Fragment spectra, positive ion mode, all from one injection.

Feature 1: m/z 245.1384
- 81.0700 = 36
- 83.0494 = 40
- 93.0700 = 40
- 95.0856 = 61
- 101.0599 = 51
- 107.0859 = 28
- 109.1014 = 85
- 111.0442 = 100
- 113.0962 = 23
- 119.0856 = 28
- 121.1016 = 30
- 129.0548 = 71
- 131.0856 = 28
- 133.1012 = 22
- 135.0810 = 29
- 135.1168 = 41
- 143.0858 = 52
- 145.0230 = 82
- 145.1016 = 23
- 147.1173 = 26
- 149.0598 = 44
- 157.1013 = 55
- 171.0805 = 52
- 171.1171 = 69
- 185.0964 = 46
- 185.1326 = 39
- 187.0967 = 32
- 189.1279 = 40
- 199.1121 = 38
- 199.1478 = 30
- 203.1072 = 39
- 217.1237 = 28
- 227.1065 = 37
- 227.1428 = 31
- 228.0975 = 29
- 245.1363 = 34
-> Neutral losses: C5H8O4 to 113.0962. Ion formula probably C12H21O5+. A better scan would help confirm this. Retention 494 s.

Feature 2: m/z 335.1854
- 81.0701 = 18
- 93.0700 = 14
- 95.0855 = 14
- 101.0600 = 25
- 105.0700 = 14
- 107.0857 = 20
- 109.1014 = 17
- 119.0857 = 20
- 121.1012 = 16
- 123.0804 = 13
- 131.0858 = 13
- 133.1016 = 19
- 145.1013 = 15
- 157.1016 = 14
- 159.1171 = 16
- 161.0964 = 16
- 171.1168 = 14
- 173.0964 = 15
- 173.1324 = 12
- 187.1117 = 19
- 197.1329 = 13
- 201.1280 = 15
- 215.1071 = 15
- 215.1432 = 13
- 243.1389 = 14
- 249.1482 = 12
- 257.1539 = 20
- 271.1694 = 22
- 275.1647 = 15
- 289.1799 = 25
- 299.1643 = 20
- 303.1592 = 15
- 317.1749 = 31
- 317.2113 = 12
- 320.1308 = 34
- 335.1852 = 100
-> Neutral losses: H2O to 317.1749, 2 H2O to 299.1643, CH2O2 to 289.1799, CH2O2 + H2O to 271.1694. Fragment formulas: 317.1749 C19H25O4+, 289.1799 C18H25O3+, 271.1694 C18H23O2+, 119.0857 C9H11+, 107.0857 C8H11+, 101.0600 C5H9O2+. Composition C19H27O5+; not identified further. Retention 495 s.

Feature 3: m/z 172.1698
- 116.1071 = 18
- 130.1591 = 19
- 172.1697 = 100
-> Neutral losses: C2H2O to 130.1591, C4H8 to 116.1071. Likely formula C10H21NO ([M+H]+, ion C10H22NO+). Class: Carboxylic acids and derivatives. Retention 500 s.
Chance of each structure for C10H21NO [M+H]+: N,N-Dibutylacetamide, CCCCN(CCCC)C(C)=O (39%); none of these (61%)

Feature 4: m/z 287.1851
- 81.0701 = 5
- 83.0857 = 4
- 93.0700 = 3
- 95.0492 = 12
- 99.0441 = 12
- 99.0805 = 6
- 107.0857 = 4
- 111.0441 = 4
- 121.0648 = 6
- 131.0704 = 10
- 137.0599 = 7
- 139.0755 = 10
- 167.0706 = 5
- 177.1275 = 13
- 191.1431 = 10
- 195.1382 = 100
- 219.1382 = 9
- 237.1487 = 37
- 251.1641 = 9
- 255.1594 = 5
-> Assigned ions: 237.1487 C14H21O3+, 195.1382 C12H19O2+, 177.1275 C12H17O+. Ion formula probably C15H27O5+. Retention 502 s.

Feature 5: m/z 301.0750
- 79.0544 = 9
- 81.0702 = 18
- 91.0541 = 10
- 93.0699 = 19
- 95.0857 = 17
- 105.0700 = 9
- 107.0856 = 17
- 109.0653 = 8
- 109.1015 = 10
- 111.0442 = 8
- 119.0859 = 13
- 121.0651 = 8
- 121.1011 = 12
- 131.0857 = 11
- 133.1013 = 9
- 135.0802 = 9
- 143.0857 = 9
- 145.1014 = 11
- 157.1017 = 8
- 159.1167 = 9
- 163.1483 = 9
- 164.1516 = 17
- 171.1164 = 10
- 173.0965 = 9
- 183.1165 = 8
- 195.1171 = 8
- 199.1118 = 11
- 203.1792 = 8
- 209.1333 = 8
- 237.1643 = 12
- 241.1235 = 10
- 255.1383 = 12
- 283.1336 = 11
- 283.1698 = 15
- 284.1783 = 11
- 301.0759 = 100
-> Ion formula probably C18H15NaOP+. This ion alone may not settle the call. Retention 504 s.

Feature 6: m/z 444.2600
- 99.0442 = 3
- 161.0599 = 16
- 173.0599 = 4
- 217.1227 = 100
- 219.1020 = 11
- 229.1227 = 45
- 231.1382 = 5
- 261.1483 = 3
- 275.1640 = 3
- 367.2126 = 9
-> Formula candidates: C22H38NO8+, score 0.66. Top candidate: [M+NH4]+ of C22H34O8. Under C22H38NO8+: fragment formulas: 229.1227 C15H17O2+, 219.1020 C13H15O3+, 217.1227 C14H17O2+, 161.0599 C10H9O2+. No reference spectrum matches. Retention 494 s.

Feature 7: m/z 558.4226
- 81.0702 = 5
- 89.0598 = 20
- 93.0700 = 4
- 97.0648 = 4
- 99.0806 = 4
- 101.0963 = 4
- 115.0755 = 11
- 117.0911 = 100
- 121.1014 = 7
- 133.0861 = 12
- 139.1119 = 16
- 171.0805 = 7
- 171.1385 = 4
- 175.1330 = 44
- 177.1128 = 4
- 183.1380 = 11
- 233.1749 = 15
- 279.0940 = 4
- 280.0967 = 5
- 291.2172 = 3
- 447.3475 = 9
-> Likely formula C27H56O10 ([M+NH4]+, ion C27H60NO10+). Class: Organooxygen compounds. Retention 504 s.

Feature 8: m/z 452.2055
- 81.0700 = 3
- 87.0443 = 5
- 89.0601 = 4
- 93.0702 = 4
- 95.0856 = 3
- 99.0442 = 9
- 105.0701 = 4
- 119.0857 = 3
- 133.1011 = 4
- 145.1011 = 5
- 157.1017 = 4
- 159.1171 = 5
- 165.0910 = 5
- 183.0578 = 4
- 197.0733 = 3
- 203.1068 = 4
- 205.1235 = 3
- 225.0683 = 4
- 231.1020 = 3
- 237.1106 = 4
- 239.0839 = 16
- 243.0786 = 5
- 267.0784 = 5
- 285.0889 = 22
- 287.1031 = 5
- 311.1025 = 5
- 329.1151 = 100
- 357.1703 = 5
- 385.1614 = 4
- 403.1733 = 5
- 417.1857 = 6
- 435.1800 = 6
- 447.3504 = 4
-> Small ions: 145.1011 C11H13+, 99.0442 C5H7O2+. No confident formula. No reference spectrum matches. Retention 496 s.

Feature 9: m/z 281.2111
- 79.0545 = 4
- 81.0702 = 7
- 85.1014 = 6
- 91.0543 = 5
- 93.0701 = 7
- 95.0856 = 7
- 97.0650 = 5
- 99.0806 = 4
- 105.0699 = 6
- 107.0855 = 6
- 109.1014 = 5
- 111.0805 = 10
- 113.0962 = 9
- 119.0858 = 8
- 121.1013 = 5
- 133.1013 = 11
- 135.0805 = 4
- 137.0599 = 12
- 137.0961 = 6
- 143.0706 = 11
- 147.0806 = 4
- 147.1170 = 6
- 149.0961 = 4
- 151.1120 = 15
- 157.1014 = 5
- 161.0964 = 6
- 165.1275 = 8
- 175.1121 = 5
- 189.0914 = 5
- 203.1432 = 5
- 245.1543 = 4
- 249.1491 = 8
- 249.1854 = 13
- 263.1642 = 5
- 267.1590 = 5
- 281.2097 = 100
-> Neutral losses: CH4O to 249.1854. Likely formula C17H28O3 ([M+H]+, ion C17H29O3+). Retention 506 s.

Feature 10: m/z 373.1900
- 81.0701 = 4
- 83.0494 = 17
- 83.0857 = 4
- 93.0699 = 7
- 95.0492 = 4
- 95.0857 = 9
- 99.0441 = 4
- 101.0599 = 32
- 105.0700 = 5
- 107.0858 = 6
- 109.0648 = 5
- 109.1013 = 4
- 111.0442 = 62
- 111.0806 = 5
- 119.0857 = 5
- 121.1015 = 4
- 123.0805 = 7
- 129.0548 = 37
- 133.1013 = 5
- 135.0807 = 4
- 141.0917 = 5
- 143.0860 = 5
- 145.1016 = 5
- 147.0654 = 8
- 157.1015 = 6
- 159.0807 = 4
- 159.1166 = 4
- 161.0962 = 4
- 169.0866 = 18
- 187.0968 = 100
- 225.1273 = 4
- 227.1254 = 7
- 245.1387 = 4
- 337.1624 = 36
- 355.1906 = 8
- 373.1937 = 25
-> Possibly a dimer of the ion at 187.0968. Small ions: 147.0654 C6H11O4+, 129.0548 C6H9O3+, 123.0805 C8H11O+, 111.0442 C6H7O2+, 101.0599 C5H9O2+, 95.0857 C7H11+, 93.0699 C7H9+, 83.0494 C5H7O+. No confident formula. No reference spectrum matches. Retention 492 s.

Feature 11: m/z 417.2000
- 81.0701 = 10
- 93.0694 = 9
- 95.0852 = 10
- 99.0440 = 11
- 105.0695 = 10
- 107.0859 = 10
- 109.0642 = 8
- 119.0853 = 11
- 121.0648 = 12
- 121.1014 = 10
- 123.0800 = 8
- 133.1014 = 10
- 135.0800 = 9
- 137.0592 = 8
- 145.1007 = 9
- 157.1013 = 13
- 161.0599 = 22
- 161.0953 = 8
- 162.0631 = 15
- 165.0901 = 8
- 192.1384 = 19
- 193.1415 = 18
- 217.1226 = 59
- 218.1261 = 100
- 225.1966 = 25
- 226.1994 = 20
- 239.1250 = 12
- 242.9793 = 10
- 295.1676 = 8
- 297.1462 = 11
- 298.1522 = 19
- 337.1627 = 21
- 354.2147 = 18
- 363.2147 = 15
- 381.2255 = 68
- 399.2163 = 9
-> Small ions: 157.1013 C12H13+, 133.1014 C10H13+, 121.1014 C9H13+, 121.0648 C8H9O+, 119.0853 C9H11+, 107.0859 C8H11+, 99.0440 C5H7O2+, 81.0701 C6H9+. No confident formula. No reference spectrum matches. Retention 508 s.

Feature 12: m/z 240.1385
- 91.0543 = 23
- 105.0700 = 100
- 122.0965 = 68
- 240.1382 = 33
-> Peaks explained: 122.0965 C8H12N+, 105.0700 C8H9+. Likely 2-phenyl-N-(2-phenylethyl)acetamide, O=C(Cc1ccccc1)NCCc1ccccc1 (C16H17NO, [M+H]+). Class: Benzene and substituted derivatives. Retention 504 s.
Chance of each structure for C16H17NO [M+H]+: 2-phenyl-N-(2-phenylethyl)acetamide, O=C(Cc1ccccc1)NCCc1ccccc1 (72%); none of these (28%)

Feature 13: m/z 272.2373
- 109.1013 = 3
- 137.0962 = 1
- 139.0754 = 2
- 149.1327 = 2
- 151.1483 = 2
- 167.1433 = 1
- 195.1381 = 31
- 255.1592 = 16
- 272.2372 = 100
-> Small ions: 151.1483 C11H19+, 149.1327 C11H17+, 109.1013 C8H13+. No confident formula. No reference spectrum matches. Retention 505 s.

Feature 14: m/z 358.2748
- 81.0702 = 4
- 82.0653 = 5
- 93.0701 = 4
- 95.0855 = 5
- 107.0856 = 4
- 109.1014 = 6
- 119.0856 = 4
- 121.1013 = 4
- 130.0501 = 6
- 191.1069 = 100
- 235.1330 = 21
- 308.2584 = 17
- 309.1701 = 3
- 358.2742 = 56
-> Small ions: 130.0501 C5H8NO3+, 109.1014 C8H13+, 82.0653 C5H8N+. Formula candidates: C23H36NO2+, score 0.41. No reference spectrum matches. Retention 497 s.

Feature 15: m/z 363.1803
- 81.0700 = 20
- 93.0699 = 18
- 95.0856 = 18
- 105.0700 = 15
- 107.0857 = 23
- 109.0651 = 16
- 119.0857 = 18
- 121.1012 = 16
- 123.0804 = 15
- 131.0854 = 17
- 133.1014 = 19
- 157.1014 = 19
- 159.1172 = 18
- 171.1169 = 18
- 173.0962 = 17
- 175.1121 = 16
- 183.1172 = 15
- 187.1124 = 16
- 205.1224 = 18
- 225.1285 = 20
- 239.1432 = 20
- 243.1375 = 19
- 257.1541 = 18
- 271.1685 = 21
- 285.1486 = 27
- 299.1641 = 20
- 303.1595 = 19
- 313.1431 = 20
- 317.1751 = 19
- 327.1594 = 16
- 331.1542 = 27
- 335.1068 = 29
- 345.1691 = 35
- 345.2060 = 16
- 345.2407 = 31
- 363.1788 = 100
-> Neutral losses: H2O to 345.1691, CH4O to 331.1542, CH2O2 to 317.1751, CH2O2 + H2O to 299.1641. Assigned ions: 345.1691 C20H25O5+, 331.1542 C19H23O5+, 285.1486 C18H21O3+, 107.0857 C8H11+. Likely formula C20H26O6 ([M+H]+, ion C20H27O6+). Retention 498 s.

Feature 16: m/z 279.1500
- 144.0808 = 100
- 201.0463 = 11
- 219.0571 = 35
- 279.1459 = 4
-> Tentatively N-[2-(1H-indol-3-yl)ethyl]-2-phenylacetamide, O=C(Cc1ccccc1)NCCc1c[nH]c2ccccc12 (C18H18N2O, [M+H]+). Retention 501 s.
Chance of each structure for C18H18N2O [M+H]+: N-[2-(1H-indol-3-yl)ethyl]-2-phenylacetamide, O=C(Cc1ccccc1)NCCc1c[nH]c2ccccc12 (65%); none of these (35%)

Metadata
Source given for the study: environmental samples
Mass spectrometer: Q Exactive
Run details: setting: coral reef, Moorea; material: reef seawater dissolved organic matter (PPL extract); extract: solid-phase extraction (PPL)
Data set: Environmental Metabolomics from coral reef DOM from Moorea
